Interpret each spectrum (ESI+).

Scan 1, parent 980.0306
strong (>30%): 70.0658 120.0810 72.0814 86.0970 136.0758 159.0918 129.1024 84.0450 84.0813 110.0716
Low-mass fragments fit 159.0918 C10H11N2+, 136.0758 C8H10NO+, 120.0810 C8H10N+, 110.0716 C5H8N3+. Commonly read as 159.0918 (tryptophan immonium), 136.0758 (tyrosine immonium), 120.0810 (phenylalanine immonium), though other structures fit. RT 27.4 min.

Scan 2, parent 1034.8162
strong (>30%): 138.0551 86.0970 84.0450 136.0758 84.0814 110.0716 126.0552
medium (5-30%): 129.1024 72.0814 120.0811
Low-mass fragments fit 138.0551 C7H8NO2+, 136.0758 C8H10NO+, 126.0552 C6H8NO2+, 120.0811 C8H10N+, 110.0716 C5H8N3+. Commonly read as 136.0758 (tyrosine immonium), 120.0811 (phenylalanine immonium), 110.0716 (histidine immonium), though other structures fit. RT 26.5 min.

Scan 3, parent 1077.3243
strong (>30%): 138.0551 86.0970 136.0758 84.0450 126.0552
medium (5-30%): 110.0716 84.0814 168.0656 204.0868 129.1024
Low-mass fragments fit 168.0656 C8H10NO3+, 138.0551 C7H8NO2+, 136.0758 C8H10NO+, 126.0552 C6H8NO2+, 110.0716 C5H8N3+. Commonly read as 136.0758 (tyrosine immonium), 110.0716 (histidine immonium), though other structures fit. RT 28.8 min.

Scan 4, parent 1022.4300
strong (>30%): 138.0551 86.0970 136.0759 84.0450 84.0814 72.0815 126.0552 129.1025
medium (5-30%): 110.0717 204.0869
Low-mass fragments fit 138.0551 C7H8NO2+, 136.0759 C8H10NO+, 126.0552 C6H8NO2+, 110.0717 C5H8N3+. Commonly read as 136.0759 (tyrosine immonium), 110.0717 (histidine immonium), though other structures fit. RT 28.5 min.

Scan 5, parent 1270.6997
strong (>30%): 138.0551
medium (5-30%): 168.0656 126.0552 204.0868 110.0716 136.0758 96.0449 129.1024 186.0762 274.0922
Low-mass fragments fit 168.0656 C8H10NO3+, 138.0551 C7H8NO2+, 136.0758 C8H10NO+, 126.0552 C6H8NO2+, 110.0716 C5H8N3+, 96.0449 C5H6NO+. Commonly read as 110.0716 (histidine immonium), though other structures fit. RT 28.2 min.

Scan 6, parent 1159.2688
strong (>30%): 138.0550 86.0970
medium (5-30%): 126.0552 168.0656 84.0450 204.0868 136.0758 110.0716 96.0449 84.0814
Low-mass fragments fit 168.0656 C8H10NO3+, 138.0550 C7H8NO2+, 136.0758 C8H10NO+, 126.0552 C6H8NO2+, 110.0716 C5H8N3+, 96.0449 C5H6NO+. Commonly read as 136.0758 (tyrosine immonium), 110.0716 (histidine immonium), though other structures fit. RT 27.8 min.

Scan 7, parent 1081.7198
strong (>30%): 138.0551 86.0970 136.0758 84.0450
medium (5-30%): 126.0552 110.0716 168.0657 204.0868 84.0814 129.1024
Low-mass fragments fit 168.0657 C8H10NO3+, 138.0551 C7H8NO2+, 136.0758 C8H10NO+, 126.0552 C6H8NO2+, 110.0716 C5H8N3+. Commonly read as 136.0758 (tyrosine immonium), 110.0716 (histidine immonium), though other structures fit. RT 28.7 min.

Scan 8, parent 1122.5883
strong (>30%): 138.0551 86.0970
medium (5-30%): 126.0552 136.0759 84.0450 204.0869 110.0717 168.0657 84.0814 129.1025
Low-mass fragments fit 168.0657 C8H10NO3+, 138.0551 C7H8NO2+, 136.0759 C8H10NO+, 126.0552 C6H8NO2+, 110.0717 C5H8N3+. Commonly read as 136.0759 (tyrosine immonium), 110.0717 (histidine immonium), though other structures fit. RT 28.8 min.

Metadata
Source: Vipera
Acquired on: Q Exactive HF
Preparation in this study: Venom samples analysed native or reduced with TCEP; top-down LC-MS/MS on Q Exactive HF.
Sample: treatment: reduced with TCEP; material: venom
Project: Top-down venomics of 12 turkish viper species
